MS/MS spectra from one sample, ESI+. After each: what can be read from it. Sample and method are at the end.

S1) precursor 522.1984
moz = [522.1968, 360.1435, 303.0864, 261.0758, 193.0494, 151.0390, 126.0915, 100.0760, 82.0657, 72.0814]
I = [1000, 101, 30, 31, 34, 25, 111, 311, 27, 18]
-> C25H32NO11+; most likely C25H31NO11 as [M+H]+. No structure assigned. A better scan would help confirm this. Eluted at 1.9 min.
Chance of each structure for C25H31NO11 [M+H]+: COc1cc(C(=O)OCC2OC(Oc3ccc(CCNC(C)=O)cc3)C(O)C(O)C2O)cc(OC)c1O (in silico) 16% | none of these 84%

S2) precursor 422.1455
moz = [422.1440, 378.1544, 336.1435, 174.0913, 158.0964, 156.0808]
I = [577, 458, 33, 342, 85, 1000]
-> Low-mass fragments fit 158.0964 C11H12N+, 156.0808 C11H10N+. Candidate ion formulas, none certain: C20H24NO9+ (100% of fragment height). Eluted at 1.9 min.

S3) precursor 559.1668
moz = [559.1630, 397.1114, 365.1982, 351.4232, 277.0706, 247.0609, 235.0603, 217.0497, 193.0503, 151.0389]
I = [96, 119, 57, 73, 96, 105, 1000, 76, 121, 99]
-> Losses from the precursor: C12H20O10 to 235.0603. Best ion formula, uncertain: C24H31O15+. Eluted at 1.9 min.
Chance of each structure for C24H30O15 [M+H]+: COC(=O)Cc1cc(=O)oc2cc(OC3OC(CO)C(OC4OC(CO)C(O)C(O)C4O)C(O)C3O)ccc12 27% | none of these 73%

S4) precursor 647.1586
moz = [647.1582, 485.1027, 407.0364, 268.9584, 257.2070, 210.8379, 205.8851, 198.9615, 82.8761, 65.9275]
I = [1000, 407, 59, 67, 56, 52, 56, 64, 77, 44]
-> The ion is C28H32NaO16+. This ion alone may not settle the call. Eluted at 3.2 min.

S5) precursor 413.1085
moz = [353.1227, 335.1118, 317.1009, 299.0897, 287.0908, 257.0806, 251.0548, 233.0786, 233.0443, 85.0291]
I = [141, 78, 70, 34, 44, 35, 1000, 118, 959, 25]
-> Losses from the precursor: C6H10O5 to 251.0548, C6H12O6 to 233.0443. Best ion formula, uncertain: C18H21O11+. Eluted at 3.5 min.

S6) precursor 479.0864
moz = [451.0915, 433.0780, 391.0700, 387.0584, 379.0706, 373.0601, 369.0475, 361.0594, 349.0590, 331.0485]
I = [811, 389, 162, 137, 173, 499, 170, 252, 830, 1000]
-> Reads as iron adduct ion (FeC17H27O12+). Eluted at 3.5 min.

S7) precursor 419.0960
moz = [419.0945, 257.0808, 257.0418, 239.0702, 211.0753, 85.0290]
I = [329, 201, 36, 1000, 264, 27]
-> Best ion formula, uncertain: C20H19O10+. A better scan would help confirm this. Eluted at 3.6 min.
Chance of each structure for C20H20O11 [M+H-H2O]+: 7-O-Methylmangiferin, COc1cc2c(=O)c3c(O)c(C4OC(CO)C(O)C(O)C4O)c(O)cc3oc2cc1O 16% | Irisxanthone, COc1c(O)ccc2c(=O)c3c(O)c(C4OC(CO)C(O)C(O)C4O)c(O)cc3oc12 5% | none of these 79%

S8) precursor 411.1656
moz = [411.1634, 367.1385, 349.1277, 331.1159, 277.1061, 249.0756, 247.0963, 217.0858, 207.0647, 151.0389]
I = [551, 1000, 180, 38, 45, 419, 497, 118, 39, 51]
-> Candidate ion formulas, none certain: C20H27O9+ (88% of fragment height). The first would be C20H26O9 as [M+H]+. Eluted at 3.7 min.

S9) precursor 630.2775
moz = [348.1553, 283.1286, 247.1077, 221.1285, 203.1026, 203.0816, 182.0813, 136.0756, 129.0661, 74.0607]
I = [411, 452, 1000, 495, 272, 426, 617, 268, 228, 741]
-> Best ion formula, uncertain: C30H40N5O10+. Eluted at 4.0 min.

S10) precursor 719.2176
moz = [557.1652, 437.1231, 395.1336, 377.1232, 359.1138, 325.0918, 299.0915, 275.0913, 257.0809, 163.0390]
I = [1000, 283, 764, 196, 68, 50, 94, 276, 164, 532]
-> Losses from the precursor: C6H10O5 to 557.1652. Best ion formula, uncertain: C32H40NaO17+. Eluted at 4.1 min.

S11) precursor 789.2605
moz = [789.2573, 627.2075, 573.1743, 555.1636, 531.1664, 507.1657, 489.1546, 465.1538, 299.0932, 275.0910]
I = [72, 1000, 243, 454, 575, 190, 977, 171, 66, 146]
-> Losses from the precursor: C6H10O5 to 627.2075, C12H20O10 to 465.1538. Eluted at 4.2 min.

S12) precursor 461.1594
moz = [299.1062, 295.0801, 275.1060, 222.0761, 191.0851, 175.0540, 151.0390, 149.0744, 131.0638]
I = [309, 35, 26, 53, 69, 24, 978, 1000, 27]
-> Losses from the precursor: C6H10O5 to 299.1062. Best ion formula, uncertain: C19H29N2O9S+. This ion alone may not settle the call. Eluted at 4.2 min.

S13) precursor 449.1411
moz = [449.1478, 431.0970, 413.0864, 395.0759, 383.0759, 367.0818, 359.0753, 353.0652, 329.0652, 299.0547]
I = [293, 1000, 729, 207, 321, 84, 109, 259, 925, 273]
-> The ion is C20H26NaO10+. This ion alone may not settle the call. Eluted at 4.2 min.

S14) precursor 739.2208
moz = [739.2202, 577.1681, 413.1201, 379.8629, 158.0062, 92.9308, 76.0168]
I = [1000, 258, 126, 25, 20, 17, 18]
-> Losses from the precursor: C6H10O5 to 577.1681. Best ion formula, uncertain: C35H40NaO16+. A better scan would help confirm this. Eluted at 4.3 min.

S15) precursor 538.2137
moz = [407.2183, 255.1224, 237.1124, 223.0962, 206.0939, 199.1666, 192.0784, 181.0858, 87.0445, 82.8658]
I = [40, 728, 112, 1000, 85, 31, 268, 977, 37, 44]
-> Candidate ion formulas, none certain: C22H36NO14+ (85% of fragment height); C23H40NO9S2+ (92% of fragment height). The first would be C22H32O14 as [M+NH4]+. Eluted at 4.3 min.

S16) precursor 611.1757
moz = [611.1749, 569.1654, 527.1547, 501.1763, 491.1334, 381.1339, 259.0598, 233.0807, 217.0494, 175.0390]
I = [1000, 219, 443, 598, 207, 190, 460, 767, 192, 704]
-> Losses from the precursor: C2H2O to 569.1654. Candidate ion formulas, none certain: C31H31O13+ (88% of fragment height). The first would be C31H30O13 as [M+H]+. Eluted at 4.3 min.

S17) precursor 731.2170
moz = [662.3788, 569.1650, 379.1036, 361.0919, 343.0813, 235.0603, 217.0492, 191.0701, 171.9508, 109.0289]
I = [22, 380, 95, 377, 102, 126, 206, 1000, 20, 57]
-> Losses from the precursor: C6H10O5 to 569.1650. Low-mass fragments fit 109.0289 C6H5O2+. Candidate ion formulas, none certain: C35H39O17+ (88% of fragment height); C33H40NaO17+ (88% of fragment height); C30H44KO18+ (88% of fragment height). The first would be C35H38O17 as [M+H]+. Eluted at 4.3 min.

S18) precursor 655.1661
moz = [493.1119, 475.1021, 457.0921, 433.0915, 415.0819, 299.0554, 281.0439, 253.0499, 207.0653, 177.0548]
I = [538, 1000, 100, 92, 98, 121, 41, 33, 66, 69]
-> Losses from the precursor: C6H10O5 to 493.1119, C6H12O6 to 475.1021. Best ion formula, uncertain: C32H31O15+. Eluted at 4.6 min.

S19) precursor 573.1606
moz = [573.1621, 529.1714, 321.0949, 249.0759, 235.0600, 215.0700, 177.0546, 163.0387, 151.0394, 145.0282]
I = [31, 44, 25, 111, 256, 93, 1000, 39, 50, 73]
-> C28H29O13+; most likely C28H28O13 as [M+H]+. No structure assigned. Class: Cinnamic acids and derivatives. Eluted at 4.7 min.

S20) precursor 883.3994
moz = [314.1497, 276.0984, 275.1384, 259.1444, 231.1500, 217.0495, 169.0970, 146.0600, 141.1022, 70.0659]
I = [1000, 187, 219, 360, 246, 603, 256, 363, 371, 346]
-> Best ion formula, uncertain: C45H55N8O11+. Eluted at 4.8 min.

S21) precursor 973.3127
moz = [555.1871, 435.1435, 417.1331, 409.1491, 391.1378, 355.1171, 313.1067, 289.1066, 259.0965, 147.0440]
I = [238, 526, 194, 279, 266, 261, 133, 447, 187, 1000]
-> C50H53O20+; most likely C50H52O20 as [M+H]+. No structure assigned. Eluted at 4.8 min.

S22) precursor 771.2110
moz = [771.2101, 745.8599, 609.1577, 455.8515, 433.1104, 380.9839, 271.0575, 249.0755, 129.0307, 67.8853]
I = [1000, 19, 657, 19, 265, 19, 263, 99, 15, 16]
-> Losses from the precursor: C6H10O5 to 609.1577. Best ion formula, uncertain: C37H39O18+. A better scan would help confirm this. Eluted at 4.9 min.

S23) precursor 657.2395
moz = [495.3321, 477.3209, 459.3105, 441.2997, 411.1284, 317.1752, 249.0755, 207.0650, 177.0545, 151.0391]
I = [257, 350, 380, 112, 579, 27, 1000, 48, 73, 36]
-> Best ion formula, uncertain: C30H41O16+. A better scan would help confirm this. Eluted at 4.9 min.

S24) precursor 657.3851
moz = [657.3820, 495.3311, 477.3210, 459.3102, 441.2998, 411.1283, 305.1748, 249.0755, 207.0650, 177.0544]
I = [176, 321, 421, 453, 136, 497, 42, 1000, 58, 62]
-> Losses from the precursor: C6H10O5 to 495.3311, C6H12O6 to 477.3210. Best ion formula, uncertain: C34H57O12+. Eluted at 5.0 min.

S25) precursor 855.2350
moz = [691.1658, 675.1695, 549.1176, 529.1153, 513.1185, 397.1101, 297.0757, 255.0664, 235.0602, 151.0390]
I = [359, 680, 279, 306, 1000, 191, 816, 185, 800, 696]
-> Losses from the precursor: C6H12O6 to 675.1695. Eluted at 5.0 min.

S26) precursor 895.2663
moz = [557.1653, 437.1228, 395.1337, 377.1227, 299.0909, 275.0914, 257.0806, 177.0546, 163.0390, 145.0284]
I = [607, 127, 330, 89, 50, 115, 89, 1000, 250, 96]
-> Best ion formula, uncertain: C44H47O20+. Eluted at 5.0 min.

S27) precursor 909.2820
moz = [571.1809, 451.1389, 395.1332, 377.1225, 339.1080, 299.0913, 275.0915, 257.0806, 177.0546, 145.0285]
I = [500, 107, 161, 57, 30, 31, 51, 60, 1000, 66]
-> Best ion formula, uncertain: C43H50NaO20+. This ion alone may not settle the call. Eluted at 5.0 min.

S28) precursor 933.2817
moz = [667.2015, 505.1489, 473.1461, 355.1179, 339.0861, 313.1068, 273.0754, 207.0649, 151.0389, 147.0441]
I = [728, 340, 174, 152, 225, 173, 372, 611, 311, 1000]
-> C47H49O20+; most likely C47H48O20 as [M+H]+. No structure assigned. Eluted at 5.1 min.

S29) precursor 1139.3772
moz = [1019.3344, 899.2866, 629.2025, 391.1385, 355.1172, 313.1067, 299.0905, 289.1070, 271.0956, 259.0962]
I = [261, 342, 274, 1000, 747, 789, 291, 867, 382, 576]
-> C50H68NaO28+; most likely C25H34O14 as [2M+Na]+. No structure assigned. This ion alone may not settle the call. Eluted at 5.1 min.

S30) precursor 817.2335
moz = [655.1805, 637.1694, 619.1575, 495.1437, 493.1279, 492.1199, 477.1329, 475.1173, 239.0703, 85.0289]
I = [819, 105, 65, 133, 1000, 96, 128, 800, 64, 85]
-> Losses from the precursor: C6H10O5 to 655.1805, C6H12O6 to 637.1694, C12H20O10 to 493.1279. Best ion formula, uncertain: C42H41O17+. Eluted at 5.1 min.

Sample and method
Organism: Aloe camperi
Instrument: Orbitrap Fusion
Sample: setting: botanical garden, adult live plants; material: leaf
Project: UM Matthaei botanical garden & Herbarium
